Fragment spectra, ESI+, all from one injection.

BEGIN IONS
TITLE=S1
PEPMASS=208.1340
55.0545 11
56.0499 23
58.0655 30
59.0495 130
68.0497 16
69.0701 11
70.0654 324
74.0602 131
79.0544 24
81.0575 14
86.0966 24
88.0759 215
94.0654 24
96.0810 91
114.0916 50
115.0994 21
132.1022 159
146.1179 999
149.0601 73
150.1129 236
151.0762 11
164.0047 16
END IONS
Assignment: Ion formula C12H18NO2+; adduct and structure open. tR 4.6 min.

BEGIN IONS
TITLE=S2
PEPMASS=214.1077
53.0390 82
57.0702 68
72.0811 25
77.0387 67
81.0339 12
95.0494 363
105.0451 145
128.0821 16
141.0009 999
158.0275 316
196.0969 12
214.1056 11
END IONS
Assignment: Small ions: 105.0451 C6H5N2+, 95.0494 C6H7O+, 77.0387 C6H5+, 57.0702 C4H9+, 53.0390 C4H5+. tR 4.6 min.

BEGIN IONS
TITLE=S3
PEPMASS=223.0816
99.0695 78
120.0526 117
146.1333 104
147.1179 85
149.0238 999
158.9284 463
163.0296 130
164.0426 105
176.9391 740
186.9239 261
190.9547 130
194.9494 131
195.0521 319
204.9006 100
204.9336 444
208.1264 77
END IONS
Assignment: Reads as inorganic or metal-containing ion. This scan alone may not settle the call. Confidence 0.78. tR 4.8 min.

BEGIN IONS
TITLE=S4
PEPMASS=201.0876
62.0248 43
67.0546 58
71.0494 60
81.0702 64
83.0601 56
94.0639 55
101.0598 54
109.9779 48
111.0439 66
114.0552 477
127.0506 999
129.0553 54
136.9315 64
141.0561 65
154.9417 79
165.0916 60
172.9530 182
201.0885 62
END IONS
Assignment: Tentative composition C8H13N2O4+. Confidence 0.68. tR 4.8 min.
Candidates for C8H12N2O4 [M+H]+, with the chance of each: 1-(2-hydroxyethoxymethyl)-5-methylpyrimidine-2,4-dione, Cc1cn(COCCO)c(=O)[nH]c1=O (0.07) | Cc1c[nH]c(=O)n(CC(O)CO)c1=O (0.03) | not listed (0.90)
Assigned peaks: 62.0248 CH4NO2+ loss of C7H9NO2 | 67.0546 C5H7+ loss of C3H6N2O4 | 71.0494 C4H7O+ loss of C4H6N2O3 | 81.0702 C6H9+ loss of C2H4N2O4 | 83.0601 C4H7N2+ loss of C4H6O4 | 101.0598 C5H9O2+ loss of C3H4N2O2 | 111.0439 C6H7O2+ loss of C2H6N2O2 | 114.0552 C5H8NO2+ loss of C3H5NO2 | 127.0506 C5H7N2O2+ loss of C3H6O2 | 201.0885 precursor

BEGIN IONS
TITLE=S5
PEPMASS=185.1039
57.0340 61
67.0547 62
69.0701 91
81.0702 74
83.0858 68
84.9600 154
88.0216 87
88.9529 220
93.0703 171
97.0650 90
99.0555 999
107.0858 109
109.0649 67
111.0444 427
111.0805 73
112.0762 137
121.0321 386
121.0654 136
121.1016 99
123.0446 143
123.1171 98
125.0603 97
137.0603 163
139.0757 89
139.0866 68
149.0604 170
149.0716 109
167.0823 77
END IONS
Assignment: Ion formula C7H13N4O2+; adduct and structure open. tR 5.0 min.

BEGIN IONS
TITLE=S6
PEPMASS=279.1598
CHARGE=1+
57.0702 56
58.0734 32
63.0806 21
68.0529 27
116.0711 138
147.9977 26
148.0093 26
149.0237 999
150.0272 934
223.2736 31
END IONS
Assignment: [M+H]+ of C16H22O4; a weak lead is Dibutyl phthalate, CCCCOC(=O)c1ccccc1C(=O)OCCCC or something close to it. Much of the strong signal is not assigned to this ion. tR 5.0 min.

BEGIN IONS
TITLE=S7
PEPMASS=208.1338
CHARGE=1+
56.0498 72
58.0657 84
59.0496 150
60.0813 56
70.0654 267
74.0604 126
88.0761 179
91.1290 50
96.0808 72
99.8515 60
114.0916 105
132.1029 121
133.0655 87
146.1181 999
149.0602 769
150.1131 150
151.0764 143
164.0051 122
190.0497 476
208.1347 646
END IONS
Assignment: Ion formula C12H18NO2+; adduct and structure open. Confidence 0.97. tR 5.2 min.
Assigned peaks: 56.0498 C3H6N+ loss of C9H12O2 | 58.0657 C3H8N+ loss of C9H10O2 | 59.0496 C3H7O+ loss of C9H11NO | 60.0813 C3H10N+ loss of C9H8O2 | 70.0654 C4H8N+ loss of C8H10O2 | 74.0604 C3H8NO+ loss of C9H10O | 88.0761 C4H10NO+ loss of C8H8O | 96.0808 C6H10N+ loss of C6H8O2 | 114.0916 C6H12NO+ loss of C6H6O | 132.1029 C6H14NO2+ loss of C6H4 | 133.0655 C9H9O+ loss of C3H9NO | 149.0602 C9H9O2+ loss of C3H9N | 151.0764 C9H11O2+ loss of C3H7N | 208.1347 precursor

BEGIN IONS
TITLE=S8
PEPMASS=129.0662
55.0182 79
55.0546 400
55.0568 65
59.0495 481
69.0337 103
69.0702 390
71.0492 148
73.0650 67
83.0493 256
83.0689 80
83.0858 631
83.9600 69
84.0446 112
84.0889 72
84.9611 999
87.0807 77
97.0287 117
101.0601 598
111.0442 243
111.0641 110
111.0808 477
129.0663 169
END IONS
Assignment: Ion formula C5H9N2O2+; adduct and structure open. tR 5.2 min.

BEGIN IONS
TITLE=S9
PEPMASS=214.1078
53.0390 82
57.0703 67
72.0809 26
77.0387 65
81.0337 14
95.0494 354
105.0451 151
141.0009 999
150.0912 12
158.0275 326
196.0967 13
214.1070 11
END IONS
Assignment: Tentative composition C10H16NO4+. The call may need more than this one scan. Much of the strong signal is not assigned to this ion. tR 5.2 min.

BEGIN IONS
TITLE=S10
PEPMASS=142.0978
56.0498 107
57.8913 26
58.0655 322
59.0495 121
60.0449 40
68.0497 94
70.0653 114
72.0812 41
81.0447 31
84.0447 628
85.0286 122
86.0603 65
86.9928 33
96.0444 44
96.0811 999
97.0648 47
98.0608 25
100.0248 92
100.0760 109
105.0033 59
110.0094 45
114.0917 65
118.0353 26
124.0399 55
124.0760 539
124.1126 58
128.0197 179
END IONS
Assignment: Likely formula C6H11N3O ([M+H]+, ion C6H12N3O+). tR 5.3 min.

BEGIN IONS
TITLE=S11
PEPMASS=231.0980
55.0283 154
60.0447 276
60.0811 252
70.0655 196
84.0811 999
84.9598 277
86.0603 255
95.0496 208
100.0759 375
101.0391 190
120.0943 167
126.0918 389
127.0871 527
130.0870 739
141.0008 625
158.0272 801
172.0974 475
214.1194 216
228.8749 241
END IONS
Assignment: Tentative composition C9H15N2O5+. The call may need more than this one scan. Confidence 0.80. tR 5.3 min.
Candidates for C9H14N2O5 [M+H]+, with the chance of each: H-Pro-Asp-OH, O=C(O)CC(NC(=O)C1CCCN1)C(=O)O (0.38) | not listed (0.62)
Assigned peaks: 55.0283 C2H3N2+ loss of C7H12O5 | 60.0447 C2H6NO+ loss of C7H9NO4 | 60.0811 C3H10N+ loss of C6H5NO5 | 70.0655 C4H8N+ loss of C5H7NO5 | 84.0811 C5H10N+ loss of C4H5NO5 | 86.0603 C4H8NO+ loss of C5H7NO4 | 95.0496 C6H7O+ loss of C3H8N2O4 | 100.0759 C5H10NO+ loss of C4H5NO4 | 101.0391 C8H5+ loss of CH10N2O5 | 126.0918 C7H12NO+ loss of C2H3NO4 | 127.0871 C6H11N2O+ loss of C3H4O4 | 130.0870 C6H12NO2+ loss of C3H3NO3 | 172.0974 C8H14NO3+ loss of CHNO2

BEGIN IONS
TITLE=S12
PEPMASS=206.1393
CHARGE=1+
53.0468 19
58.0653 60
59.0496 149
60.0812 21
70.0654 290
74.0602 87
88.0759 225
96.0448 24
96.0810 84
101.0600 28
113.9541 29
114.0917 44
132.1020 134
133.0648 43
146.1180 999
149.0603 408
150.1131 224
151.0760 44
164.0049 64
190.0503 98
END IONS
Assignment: Likely formula C9H19NO4 ([M+H]+, ion C9H20NO4+). Confidence 0.74. tR 5.3 min.
Assigned peaks: 58.0653 C3H8N+ loss of C6H12O4 | 59.0496 C3H7O+ loss of C6H13NO3 | 70.0654 C4H8N+ loss of C5H12O4 | 74.0602 C3H8NO+ loss of C6H12O3 | 88.0759 C4H10NO+ loss of C5H10O3 | 96.0810 C6H10N+ loss of C3H10O4 | 114.0917 C6H12NO+ loss of C3H8O3 | 132.1020 C6H14NO2+ loss of C3H6O2 | 146.1180 C7H16NO2+ loss of C2H4O2 | 150.1131 C6H16NO3+ loss of C3H4O

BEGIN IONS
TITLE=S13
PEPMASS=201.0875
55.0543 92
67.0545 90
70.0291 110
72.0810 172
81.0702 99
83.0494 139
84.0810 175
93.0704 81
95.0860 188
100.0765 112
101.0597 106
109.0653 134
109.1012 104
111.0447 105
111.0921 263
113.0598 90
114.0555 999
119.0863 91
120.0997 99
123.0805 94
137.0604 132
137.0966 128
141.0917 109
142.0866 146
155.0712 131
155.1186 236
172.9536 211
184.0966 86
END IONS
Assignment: Tentative composition C8H13N2O4+. Confidence 0.81. tR 5.3 min.
Assigned peaks: 55.0543 C4H7+ loss of C4H6N2O4 | 67.0545 C5H7+ loss of C3H6N2O4 | 70.0291 C3H4NO+ loss of C5H9NO3 | 72.0810 C4H10N+ loss of C4H3NO4 | 81.0702 C6H9+ loss of C2H4N2O4 | 83.0494 C5H7O+ loss of C3H6N2O3 | 84.0810 C5H10N+ loss of C3H3NO4 | 93.0704 C7H9+ loss of CH4N2O4 | 95.0860 C7H11+ loss of CH2N2O4 | 100.0765 C5H10NO+ loss of C3H3NO3 | 101.0597 C5H9O2+ loss of C3H4N2O2 | 109.0653 C7H9O+ loss of CH4N2O3 | 111.0447 C6H7O2+ loss of C2H6N2O2 | 111.0921 C6H11N2+ loss of C2H2O4 | 113.0598 C6H9O2+ loss of C2H4N2O2 | 114.0555 C5H8NO2+ loss of C3H5NO2 | 142.0866 C7H12NO2+ loss of CHNO2

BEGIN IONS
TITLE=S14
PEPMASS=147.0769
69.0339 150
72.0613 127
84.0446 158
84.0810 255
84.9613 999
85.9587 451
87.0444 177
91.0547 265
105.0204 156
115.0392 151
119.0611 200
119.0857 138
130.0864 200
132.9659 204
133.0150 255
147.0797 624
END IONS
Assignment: Tentative composition C5H11N2O3+. tR 5.3 min.

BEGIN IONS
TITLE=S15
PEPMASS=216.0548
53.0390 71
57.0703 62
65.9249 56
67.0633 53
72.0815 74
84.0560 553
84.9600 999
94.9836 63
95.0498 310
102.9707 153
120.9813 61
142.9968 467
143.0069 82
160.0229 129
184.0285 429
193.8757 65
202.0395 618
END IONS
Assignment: Neutral losses: CH4O to 184.0285. Small ions: 95.0498 C6H7O+, 84.0560 C3H6N3+, 72.0815 C4H10N+, 57.0703 C4H9+, 53.0390 C4H5+. tR 5.4 min.

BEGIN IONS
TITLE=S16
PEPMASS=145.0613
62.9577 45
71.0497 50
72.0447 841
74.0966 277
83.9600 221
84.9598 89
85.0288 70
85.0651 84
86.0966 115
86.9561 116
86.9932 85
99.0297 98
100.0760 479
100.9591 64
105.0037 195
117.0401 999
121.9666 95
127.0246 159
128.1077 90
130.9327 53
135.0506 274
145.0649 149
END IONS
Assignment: Tentative composition C5H9N2O3+. This scan alone may not settle the call. Much of the strong signal is not assigned to this ion. tR 5.4 min.

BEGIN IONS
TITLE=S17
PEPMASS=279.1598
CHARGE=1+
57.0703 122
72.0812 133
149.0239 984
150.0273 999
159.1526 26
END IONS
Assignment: Likely formula C16H22O4 ([M+H]+, ion C16H23O4+). Much of the strong signal is not assigned to this ion. tR 5.5 min.

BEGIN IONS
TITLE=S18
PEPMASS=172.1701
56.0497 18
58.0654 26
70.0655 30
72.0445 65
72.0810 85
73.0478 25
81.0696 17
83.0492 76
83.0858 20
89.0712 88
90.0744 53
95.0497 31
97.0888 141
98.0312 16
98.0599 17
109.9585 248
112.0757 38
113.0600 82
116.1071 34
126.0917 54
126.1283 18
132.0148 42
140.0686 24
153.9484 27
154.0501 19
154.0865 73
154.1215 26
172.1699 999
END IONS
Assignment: Tentative composition C10H22NO+. tR 5.5 min.

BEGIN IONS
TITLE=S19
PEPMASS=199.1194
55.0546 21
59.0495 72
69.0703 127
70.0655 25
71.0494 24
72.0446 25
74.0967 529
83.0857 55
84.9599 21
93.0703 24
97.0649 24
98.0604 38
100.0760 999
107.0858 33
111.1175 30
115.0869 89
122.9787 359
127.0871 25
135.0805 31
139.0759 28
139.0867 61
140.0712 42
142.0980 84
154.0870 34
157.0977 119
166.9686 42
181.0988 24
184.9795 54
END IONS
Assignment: Likely formula C8H14N4O2 ([M+H]+, ion C8H15N4O2+). Confidence 0.84. tR 5.6 min.
Assigned peaks: 59.0495 C3H7O+ loss of C5H8N4O | 69.0703 C5H9+ loss of C3H6N4O2 | 74.0967 C4H12N+ loss of C4H3N3O2 | 83.0857 C6H11+ loss of C2H4N4O2 | 100.0760 C5H10NO+ loss of C3H5N3O | 115.0869 C5H11N2O+ loss of C3H4N2O | 139.0867 C7H11N2O+ loss of CH4N2O | 140.0712 C7H10NO2+ loss of CH5N3 | 142.0980 C6H12N3O+ loss of C2H3NO | 157.0977 C7H13N2O2+ loss of CH2N2

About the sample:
MS platform: Q Exactive
Preparation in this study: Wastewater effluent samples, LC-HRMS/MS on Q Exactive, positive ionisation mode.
Study design: Swiss wastewater treatment plant effluent samples were measured by LC-HRMS/MS for retrospective non-target analysis in regulatory water monitoring. Samples come from many plants collected in two different weeks.
This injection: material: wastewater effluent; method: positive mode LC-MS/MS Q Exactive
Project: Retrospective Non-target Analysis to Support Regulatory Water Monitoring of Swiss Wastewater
